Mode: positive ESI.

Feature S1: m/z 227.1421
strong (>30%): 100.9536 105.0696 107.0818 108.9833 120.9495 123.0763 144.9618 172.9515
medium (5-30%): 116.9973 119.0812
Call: By mass alone: 107.0818 C3H11N2O2+, 105.0696 C8H9+. Retention 22.9 min.

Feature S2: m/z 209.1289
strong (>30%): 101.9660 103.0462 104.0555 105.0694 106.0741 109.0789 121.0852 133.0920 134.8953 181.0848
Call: Possibly a dimer of the ion at 105.0694. By mass alone: 105.0694 C8H9+. Retention 23.0 min.

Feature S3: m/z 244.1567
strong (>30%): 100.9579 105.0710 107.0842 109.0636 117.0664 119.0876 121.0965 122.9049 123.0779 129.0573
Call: Unassigned. Retention 23.1 min.

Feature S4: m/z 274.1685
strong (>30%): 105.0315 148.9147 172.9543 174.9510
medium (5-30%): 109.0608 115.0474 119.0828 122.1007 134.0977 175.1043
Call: Not annotated. Retention 23.1 min.

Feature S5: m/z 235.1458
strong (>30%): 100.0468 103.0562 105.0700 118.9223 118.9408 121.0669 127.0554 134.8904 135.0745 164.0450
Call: By mass alone: 105.0700 C8H9+. Retention 23.1 min.

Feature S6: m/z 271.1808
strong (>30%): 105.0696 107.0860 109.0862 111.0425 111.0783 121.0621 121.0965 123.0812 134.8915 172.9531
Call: By mass alone: 121.0965 C4H13N2O2+, 107.0860 C8H11+, 105.0696 C8H9+. Retention 23.2 min.

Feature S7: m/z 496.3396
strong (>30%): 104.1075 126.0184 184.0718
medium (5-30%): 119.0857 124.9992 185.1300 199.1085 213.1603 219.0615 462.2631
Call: Ion formula C24H51NO7P+; adduct and structure open. Retention 23.7 min.

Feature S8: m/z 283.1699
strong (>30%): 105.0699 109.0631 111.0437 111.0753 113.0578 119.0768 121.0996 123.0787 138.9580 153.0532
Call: By mass alone: 105.0699 C8H9+. Retention 23.7 min.

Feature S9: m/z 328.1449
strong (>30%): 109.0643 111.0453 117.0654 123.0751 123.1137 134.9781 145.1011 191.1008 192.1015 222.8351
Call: By mass alone: 145.1011 C11H13+, 117.0654 C4H9N2O2+. Retention 23.9 min.

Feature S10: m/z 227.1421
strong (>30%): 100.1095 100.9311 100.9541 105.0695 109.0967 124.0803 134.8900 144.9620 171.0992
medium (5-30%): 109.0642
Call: By mass alone: 105.0695 C8H9+. Retention 23.9 min.

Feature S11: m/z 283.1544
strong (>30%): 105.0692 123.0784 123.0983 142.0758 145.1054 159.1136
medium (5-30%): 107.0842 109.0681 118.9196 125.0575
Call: Best ion formula, uncertain: C15H23O5+. Much of the strong signal is not assigned to this ion. Retention 24.0 min.

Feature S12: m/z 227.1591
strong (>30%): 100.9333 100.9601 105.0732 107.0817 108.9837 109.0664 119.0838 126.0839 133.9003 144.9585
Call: By mass alone: 107.0817 C3H11N2O2+. Retention 24.1 min.

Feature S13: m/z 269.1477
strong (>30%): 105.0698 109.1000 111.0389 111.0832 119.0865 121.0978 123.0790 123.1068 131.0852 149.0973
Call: By mass alone: 131.0852 C10H11+, 105.0698 C8H9+. Retention 24.1 min.

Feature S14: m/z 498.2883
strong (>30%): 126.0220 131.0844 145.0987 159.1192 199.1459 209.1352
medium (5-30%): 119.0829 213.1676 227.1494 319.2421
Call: Ion formula C26H44NO6S+; adduct and structure open. Retention 24.3 min.

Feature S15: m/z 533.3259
strong (>30%): 126.0228 [C2H8NO3S+] 159.1127 [C7H15N2O2+] 199.1485 [C15H19+] 208.0590 210.1341 [C8H20NO5+] 213.1660 227.1411 319.2484 [C17H35O5+] 337.2585 [C17H37O6+] 463.2574
Call: [M+NH4]+ of C26H45NO7S; probably Taurocholic acid, CC(CCC(=O)NCCS(=O)(=O)O)C1CCC2C3C(O)CC4CC(O)CCC4(C)C3CC(O)C12C or a near isomer. Class: Steroids and steroid derivatives. Retention 24.3 min.
Possible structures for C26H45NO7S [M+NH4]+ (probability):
CC(CCC(=O)NCCS(=O)(=O)O)C1CCC2C3(O)CCC4CC(O)CCC4(C)C3CC(O)C12C 0.07
Taurocholic acid, CC(CCC(=O)NCCS(=O)(=O)O)C1CCC2C3C(O)CC4CC(O)CCC4(C)C3CC(O)C12C 0.05
not listed 0.88

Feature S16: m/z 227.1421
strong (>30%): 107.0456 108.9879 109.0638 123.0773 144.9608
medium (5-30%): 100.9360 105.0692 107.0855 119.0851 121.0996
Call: By mass alone: 119.0851 C9H11+, 107.0855 C8H11+, 105.0692 C8H9+. Retention 24.4 min.

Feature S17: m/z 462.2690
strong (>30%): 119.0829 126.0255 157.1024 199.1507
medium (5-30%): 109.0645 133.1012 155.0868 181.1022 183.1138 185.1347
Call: By mass alone: 133.1012 C10H13+. Retention 24.8 min.

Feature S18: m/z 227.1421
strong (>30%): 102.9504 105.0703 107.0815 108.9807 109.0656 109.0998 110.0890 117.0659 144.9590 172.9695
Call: By mass alone: 109.0656 C7H9O+, 107.0815 C3H11N2O2+, 105.0703 C8H9+. Retention 25.0 min.

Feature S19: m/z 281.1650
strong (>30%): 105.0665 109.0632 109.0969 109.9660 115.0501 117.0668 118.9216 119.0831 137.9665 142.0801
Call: Unknown. Retention 25.1 min.

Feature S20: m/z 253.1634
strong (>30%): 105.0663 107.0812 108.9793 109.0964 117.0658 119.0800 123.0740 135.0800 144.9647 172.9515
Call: By mass alone: 117.0658 C4H9N2O2+, 107.0812 C3H11N2O2+. Retention 25.1 min.

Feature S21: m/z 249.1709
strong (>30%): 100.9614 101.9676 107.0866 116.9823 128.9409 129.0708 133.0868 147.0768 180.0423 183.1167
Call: By mass alone: 133.0868 C6H13O3+. Commonly read as 133.0868 (polyethylene glycol unit), though other structures fit. Retention 25.3 min.

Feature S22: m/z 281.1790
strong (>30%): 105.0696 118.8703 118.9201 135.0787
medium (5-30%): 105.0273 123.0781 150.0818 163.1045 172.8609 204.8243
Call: By mass alone: 105.0696 C8H9+. Retention 25.5 min.

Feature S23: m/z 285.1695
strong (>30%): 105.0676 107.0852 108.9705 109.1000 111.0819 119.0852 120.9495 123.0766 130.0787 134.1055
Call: Best ion formula, uncertain: C15H25O5+. Much of the strong signal is not assigned to this ion. Retention 25.9 min.

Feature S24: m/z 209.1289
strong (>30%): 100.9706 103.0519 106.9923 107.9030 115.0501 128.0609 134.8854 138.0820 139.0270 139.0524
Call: Best ion formula, uncertain: C11H17N2O2+. This scan alone may not settle the call. Much of the strong signal is not assigned to this ion. Retention 26.0 min.

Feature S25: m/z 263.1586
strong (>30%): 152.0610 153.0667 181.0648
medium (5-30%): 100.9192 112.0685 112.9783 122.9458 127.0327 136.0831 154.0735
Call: Unknown. Retention 26.1 min.

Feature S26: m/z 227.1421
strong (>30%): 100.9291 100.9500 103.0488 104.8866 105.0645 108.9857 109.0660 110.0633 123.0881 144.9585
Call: No confident match or formula. Retention 26.5 min.

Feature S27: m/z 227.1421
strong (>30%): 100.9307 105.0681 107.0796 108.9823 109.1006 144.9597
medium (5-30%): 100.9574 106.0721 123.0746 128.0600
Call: By mass alone: 109.1006 C8H13+. Retention 27.1 min.

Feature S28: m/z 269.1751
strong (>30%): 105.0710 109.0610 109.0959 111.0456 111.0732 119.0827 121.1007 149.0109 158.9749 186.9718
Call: By mass alone: 121.1007 C9H13+. Retention 27.2 min.

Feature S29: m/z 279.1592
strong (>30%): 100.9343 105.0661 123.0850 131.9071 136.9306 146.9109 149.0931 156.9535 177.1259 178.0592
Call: By mass alone: 105.0661 C3H9N2O2+. Retention 27.4 min.

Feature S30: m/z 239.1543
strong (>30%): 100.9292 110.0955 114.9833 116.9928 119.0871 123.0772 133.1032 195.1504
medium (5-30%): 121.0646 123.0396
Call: Not annotated. Retention 27.5 min.

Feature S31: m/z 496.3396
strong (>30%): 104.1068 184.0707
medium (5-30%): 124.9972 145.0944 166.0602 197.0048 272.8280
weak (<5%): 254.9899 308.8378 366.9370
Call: Ion formula C24H51NO7P+; adduct and structure open. Retention 27.9 min.

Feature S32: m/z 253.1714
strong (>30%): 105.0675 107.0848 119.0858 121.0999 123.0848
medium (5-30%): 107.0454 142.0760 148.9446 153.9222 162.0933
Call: By mass alone: 119.0858 C9H11+, 107.0848 C8H11+. Retention 28.0 min.

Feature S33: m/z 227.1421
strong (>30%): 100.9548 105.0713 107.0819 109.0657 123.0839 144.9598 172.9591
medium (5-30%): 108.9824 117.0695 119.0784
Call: By mass alone: 117.0695 C9H9+, 109.0657 C7H9O+. Retention 28.1 min.

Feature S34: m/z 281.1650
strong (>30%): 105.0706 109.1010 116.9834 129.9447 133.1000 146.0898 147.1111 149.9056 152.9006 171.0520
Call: By mass alone: 109.1010 C8H13+, 105.0706 C8H9+. Retention 28.2 min.

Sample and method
Listed for the study as a whole: rat, mouse
MS platform: 6530 QTOF/MS
Preparation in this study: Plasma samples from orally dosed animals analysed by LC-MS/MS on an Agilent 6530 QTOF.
This injection: material: plasma
Title: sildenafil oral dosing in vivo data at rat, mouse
Tags: sildenafil, in vivo, oral dosing, rat, mouse
MassIVE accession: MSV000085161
